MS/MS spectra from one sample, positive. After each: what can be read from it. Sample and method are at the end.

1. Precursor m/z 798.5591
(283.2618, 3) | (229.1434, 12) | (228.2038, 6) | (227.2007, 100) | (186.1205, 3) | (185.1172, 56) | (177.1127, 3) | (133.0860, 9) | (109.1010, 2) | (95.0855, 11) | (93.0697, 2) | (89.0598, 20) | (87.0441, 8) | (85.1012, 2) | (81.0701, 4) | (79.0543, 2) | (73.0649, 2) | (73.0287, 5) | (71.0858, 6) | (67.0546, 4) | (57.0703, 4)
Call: Likely formula C40H76O14 ([M+NH4]+, ion C40H80NO14+). Eluted at 452 s.
Candidates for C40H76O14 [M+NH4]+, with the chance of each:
- CCCCCCCCCCCC(=O)OCCOCCOCCOCCOCCOCCOCCOCCOCCOC(=O)CCCCCCCCC(=O)O (in silico) 0.15
- something else 0.85
Assigned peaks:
- 57.0703 C4H9+
- 71.0858 C5H11+
- 73.0287 C3H5O2+
- 87.0441 C4H7O2+
- 89.0598 C4H9O2+
- 95.0855 C7H11+
- 185.1172 C10H17O3+
- 227.2007 C14H27O2+
- 229.1434 C12H21O4+

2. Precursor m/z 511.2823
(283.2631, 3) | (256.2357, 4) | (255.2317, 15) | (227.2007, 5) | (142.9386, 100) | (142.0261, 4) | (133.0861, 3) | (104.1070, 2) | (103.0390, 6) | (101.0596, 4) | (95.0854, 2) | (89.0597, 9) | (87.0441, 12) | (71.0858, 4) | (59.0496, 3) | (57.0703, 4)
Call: Fragments with one fitting formula: 103.0390 C4H7O3+, 89.0597 C4H9O2+, 87.0441 C4H7O2+. Formula: undetermined. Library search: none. Eluted at 455 s.

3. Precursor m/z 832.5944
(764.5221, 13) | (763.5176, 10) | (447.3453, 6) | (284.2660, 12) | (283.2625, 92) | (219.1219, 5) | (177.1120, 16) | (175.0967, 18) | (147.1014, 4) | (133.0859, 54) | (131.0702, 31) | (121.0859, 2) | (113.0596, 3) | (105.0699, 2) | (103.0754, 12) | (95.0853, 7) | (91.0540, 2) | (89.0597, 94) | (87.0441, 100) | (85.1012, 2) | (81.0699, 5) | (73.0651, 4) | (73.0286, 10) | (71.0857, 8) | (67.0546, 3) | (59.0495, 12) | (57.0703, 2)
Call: Fragments with one fitting formula: 131.0702 C6H11O3+, 103.0754 C5H11O2+, 95.0853 C7H11+, 89.0597 C4H9O2+, 87.0441 C4H7O2+, 73.0286 C3H5O2+, 71.0857 C5H11+, 59.0495 C3H7O+. Possible markers: 89.0597 (polyethylene glycol unit). Formula: undetermined. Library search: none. Eluted at 472 s.

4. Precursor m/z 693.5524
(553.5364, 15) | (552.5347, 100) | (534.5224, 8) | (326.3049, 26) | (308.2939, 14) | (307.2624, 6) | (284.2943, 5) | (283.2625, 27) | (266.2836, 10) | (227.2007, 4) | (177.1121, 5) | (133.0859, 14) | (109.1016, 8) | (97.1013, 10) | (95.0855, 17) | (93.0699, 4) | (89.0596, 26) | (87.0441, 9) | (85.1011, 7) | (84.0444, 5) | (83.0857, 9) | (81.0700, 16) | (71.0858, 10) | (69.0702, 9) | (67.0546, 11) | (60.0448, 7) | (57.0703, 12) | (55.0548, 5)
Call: Likely formula C37H77N2O7P ([M+H]+, ion C37H78N2O7P+). This scan alone may not settle the call. Eluted at 472 s.
Assigned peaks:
- 55.0548 C4H7+
- 57.0703 C4H9+
- 60.0448 C2H6NO+
- 67.0546 C5H7+
- 69.0702 C5H9+
- 71.0858 C5H11+
- 81.0700 C6H9+
- 83.0857 C6H11+
- 84.0444 C4H6NO+
- 85.1011 C6H13+
- 87.0441 C4H7O2+
- 93.0699 C7H9+
- 95.0855 C7H11+
- 97.1013 C7H13+
- 109.1016 C8H13+
- 227.2007 C14H27O2+
- 266.2836 C18H36N+
- 283.2625 C18H35O2+
- 284.2943 C18H38NO+
- 307.2624 C20H35O2+
- 308.2939 C20H38NO+
- 326.3049 C20H40NO2+
- 534.5224 C35H68NO2+
- 552.5347 C35H70NO3+

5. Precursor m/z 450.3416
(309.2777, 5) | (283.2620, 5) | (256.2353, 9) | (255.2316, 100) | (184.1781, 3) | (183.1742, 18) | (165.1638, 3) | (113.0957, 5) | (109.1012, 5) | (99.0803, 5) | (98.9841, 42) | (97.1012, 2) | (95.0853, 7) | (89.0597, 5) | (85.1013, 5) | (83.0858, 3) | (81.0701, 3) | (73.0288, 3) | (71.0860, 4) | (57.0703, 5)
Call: Tentative composition C23H48NO7+. This ion alone may not settle the call. Eluted at 474 s.
Assigned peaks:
- 57.0703 C4H9+
- 71.0860 C5H11+
- 85.1013 C6H13+
- 89.0597 C4H9O2+
- 95.0853 C7H11+
- 99.0803 C6H11O+
- 109.1012 C8H13+
- 113.0957 C7H13O+
- 183.1742 C12H23O+
- 255.2316 C16H31O2+
- 283.2620 C18H35O2+
- 309.2777 C20H37O2+

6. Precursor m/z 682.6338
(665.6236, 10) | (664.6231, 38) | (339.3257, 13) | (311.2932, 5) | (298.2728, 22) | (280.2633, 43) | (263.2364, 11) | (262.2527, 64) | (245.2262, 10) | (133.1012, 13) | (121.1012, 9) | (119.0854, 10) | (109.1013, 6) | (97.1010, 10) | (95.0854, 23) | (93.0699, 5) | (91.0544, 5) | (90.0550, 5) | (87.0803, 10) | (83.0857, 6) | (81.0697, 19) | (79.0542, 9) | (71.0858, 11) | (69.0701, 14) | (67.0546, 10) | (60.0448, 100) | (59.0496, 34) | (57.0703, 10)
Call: Likely formula C42H83NO5 ([M+H]+, ion C42H84NO5+). Eluted at 537 s.
Assigned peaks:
- 57.0703 C4H9+
- 59.0496 C3H7O+
- 60.0448 C2H6NO+
- 67.0546 C5H7+
- 69.0701 C5H9+
- 71.0858 C5H11+
- 79.0542 C6H7+
- 81.0697 C6H9+
- 83.0857 C6H11+
- 87.0803 C5H11O+
- 90.0550 C3H8NO2+
- 91.0544 C7H7+
- 93.0699 C7H9+
- 95.0854 C7H11+
- 97.1010 C7H13+
- 109.1013 C8H13+
- 119.0854 C9H11+
- 121.1012 C9H13+
- 245.2262 C18H29+
- 262.2527 C18H32N+
- 263.2364 C18H31O+
- 280.2633 C18H34NO+
- 298.2728 C18H36NO2+
- 311.2932 C20H39O2+
- 339.3257 C22H43O2+
- 664.6231 C42H82NO4+ (H2O lost)

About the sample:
Sample origin: Homo sapiens
Mass spectrometer: Q Exactive
Study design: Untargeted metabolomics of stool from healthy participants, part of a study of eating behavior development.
Clinical group: healthy
Method: C18 RP-UHPLC, Q Exactive, positive mode
Material: stool
Extract: ethanol-water (9:1)
Study: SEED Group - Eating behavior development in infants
